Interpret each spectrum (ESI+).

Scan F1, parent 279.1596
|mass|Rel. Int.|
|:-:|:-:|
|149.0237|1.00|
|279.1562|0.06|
Ion C16H23O4+, likely [M+H]+ of C16H22O4; structure open. Confidence 0.84. tR 16.1 min.
Ranked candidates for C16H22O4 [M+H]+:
- 0.34 Dibutyl phthalate, CCCCOC(=O)c1ccccc1C(=O)OCCCC
- 0.05 Diisobutyl phthalate, CC(C)COC(=O)c1ccccc1C(=O)OCC(C)C
- 0.05 Octyl hydrogen phthalate, CCCCCCCCOC(=O)c1ccccc1C(=O)O
- 0.56 something else
Peaks:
- 149.0237 C8H5O3+

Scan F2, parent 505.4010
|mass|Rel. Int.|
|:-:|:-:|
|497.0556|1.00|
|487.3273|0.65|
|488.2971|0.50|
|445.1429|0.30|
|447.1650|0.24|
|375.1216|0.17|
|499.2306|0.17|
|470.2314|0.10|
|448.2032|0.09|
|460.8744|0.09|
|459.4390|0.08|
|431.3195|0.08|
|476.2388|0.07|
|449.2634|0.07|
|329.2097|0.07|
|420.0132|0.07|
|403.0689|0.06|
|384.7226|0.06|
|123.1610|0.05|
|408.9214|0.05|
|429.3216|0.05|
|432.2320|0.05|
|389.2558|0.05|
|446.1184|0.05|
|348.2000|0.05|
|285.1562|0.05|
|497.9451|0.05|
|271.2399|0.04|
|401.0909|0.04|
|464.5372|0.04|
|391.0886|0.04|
Best ion formula, uncertain: C30H53N2O4+. This scan alone may not settle the call. Much of the strong signal is not assigned to this ion. tR 16.3 min.

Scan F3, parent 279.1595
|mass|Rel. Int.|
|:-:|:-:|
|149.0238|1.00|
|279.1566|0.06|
Ion C16H23O4+, likely [M+H]+ of C16H22O4; structure open. Likely class: Benzene and substituted derivatives. Confidence 0.84. tR 16.3 min.
Ranked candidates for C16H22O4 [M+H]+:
- 0.34 Dibutyl phthalate, CCCCOC(=O)c1ccccc1C(=O)OCCCC
- 0.07 Octyl hydrogen phthalate, CCCCCCCCOC(=O)c1ccccc1C(=O)O
- 0.07 Diisobutyl phthalate, CC(C)COC(=O)c1ccccc1C(=O)OCC(C)C
- 0.52 something else
Peaks:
- 149.0238 C8H5O3+
- 279.1566 C16H23O4+ precursor

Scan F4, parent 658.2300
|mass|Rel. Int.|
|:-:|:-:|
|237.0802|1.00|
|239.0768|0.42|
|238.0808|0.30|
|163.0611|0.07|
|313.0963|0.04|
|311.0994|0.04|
Ranked ion formulas (unconfirmed): C34H38ClN3NaO7+ 0.10. tR 16.5 min.

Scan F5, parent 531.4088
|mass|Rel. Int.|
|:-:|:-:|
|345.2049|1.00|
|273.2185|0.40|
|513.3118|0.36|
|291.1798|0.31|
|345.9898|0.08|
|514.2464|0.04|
Best ion formula, uncertain: C30H59O5S+. This scan alone may not settle the call. Much of the strong signal is not assigned to this ion. tR 16.4 min.

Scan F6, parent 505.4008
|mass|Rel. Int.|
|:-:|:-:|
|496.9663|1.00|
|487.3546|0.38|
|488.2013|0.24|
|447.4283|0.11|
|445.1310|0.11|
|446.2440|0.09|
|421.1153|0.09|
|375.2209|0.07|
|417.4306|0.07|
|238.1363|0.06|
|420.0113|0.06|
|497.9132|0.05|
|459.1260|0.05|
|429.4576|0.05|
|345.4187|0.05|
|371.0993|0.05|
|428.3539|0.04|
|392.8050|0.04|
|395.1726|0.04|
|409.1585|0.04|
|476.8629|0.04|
Best ion formula, uncertain: C30H53N2O4+. This scan alone may not settle the call. Much of the strong signal is not assigned to this ion. tR 16.1 min.

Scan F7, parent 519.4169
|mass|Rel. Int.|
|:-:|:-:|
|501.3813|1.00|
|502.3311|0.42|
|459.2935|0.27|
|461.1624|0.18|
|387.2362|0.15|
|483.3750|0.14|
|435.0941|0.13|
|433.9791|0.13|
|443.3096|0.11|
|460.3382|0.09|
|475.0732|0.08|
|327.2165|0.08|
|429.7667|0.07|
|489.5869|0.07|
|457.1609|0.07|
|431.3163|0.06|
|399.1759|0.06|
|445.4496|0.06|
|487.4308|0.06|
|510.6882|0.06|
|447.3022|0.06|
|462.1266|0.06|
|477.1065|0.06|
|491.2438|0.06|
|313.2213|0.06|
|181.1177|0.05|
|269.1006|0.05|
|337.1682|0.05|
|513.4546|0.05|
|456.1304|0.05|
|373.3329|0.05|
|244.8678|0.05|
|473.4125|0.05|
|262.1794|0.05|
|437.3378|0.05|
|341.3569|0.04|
Best ion formula, uncertain: C31H55N2O4+. This scan alone may not settle the call. tR 16.0 min.

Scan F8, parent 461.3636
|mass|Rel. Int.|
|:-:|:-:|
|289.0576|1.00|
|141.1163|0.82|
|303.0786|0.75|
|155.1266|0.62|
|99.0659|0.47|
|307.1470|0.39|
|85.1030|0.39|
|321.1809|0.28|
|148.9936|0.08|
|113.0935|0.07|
The ion is C29H49O4+. This scan alone may not settle the call. Much of the strong signal is not assigned to this ion. tR 16.2 min.

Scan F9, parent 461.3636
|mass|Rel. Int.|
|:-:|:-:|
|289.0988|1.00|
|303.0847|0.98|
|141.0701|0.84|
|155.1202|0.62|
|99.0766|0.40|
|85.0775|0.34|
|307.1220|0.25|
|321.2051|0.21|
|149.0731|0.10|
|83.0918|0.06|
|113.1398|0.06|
The ion is C29H49O4+. This scan alone may not settle the call. Much of the strong signal is not assigned to this ion. tR 16.6 min.

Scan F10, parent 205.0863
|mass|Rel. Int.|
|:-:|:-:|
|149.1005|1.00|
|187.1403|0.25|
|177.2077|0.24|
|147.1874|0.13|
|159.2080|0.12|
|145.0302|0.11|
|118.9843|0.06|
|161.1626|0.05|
Best ion formula, uncertain: C12H13O3+. This scan alone may not settle the call. Much of the strong signal is not assigned to this ion. tR 16.0 min.

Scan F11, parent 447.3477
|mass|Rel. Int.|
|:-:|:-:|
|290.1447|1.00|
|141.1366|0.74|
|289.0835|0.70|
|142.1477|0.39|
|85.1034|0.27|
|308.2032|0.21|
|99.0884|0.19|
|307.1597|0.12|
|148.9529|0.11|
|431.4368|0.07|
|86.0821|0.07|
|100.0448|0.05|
Best ion formula, uncertain: C28H47O4+. This scan alone may not settle the call. Much of the strong signal is not assigned to this ion. tR 16.1 min.

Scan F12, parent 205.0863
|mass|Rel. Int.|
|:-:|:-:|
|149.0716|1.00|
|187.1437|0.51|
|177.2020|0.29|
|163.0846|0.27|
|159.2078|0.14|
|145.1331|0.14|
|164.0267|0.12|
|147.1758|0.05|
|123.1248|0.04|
Best ion formula, uncertain: C12H13O3+. This scan alone may not settle the call. Much of the strong signal is not assigned to this ion. tR 16.2 min.

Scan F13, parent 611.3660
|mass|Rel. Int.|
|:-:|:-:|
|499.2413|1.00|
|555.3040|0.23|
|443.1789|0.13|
Best ion formula, uncertain: C40H52O3P+. Likely class: Benzene and substituted derivatives. Confidence 0.66. tR 16.4 min.
Ranked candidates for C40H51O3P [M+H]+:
- 0.10 CC(C)(C)c1ccc(OP(Oc2ccc(-c3ccccc3)cc2)Oc2ccc(C(C)(C)C)cc2C(C)(C)C)c(C(C)(C)C)c1 (in silico)
- 0.90 something else
Peaks:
- 443.1789 C28H28O3P+
- 499.2413 C32H36O3P+
- 555.3040 C36H44O3P+

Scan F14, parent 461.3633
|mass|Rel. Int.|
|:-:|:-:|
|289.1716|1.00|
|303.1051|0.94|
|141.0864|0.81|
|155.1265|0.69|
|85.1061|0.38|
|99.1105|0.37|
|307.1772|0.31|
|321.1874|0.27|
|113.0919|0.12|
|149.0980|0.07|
The ion is C29H49O4+. This scan alone may not settle the call. Much of the strong signal is not assigned to this ion. tR 16.5 min.

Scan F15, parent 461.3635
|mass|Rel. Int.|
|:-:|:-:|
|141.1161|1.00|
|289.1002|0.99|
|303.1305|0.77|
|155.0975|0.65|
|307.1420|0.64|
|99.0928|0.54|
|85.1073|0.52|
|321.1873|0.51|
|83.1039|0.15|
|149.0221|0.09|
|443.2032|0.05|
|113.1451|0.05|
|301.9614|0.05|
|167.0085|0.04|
The ion is C29H49O4+. This scan alone may not settle the call. Much of the strong signal is not assigned to this ion. tR 16.0 min.

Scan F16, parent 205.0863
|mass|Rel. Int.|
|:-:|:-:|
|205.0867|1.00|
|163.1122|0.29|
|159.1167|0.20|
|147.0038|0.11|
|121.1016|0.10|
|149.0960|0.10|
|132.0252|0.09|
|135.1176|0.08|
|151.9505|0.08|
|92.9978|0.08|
Best ion formula, uncertain: C12H13O3+. This scan alone may not settle the call. tR 16.0 min.

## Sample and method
Source: Homo sapiens
Acquired on: LTQ Velos ETD
Run details: method: LC-MS/MS lipidomics, positive mode; clinical group: reference population, no known metabolic disease; material: cerebrospinal fluid
Study: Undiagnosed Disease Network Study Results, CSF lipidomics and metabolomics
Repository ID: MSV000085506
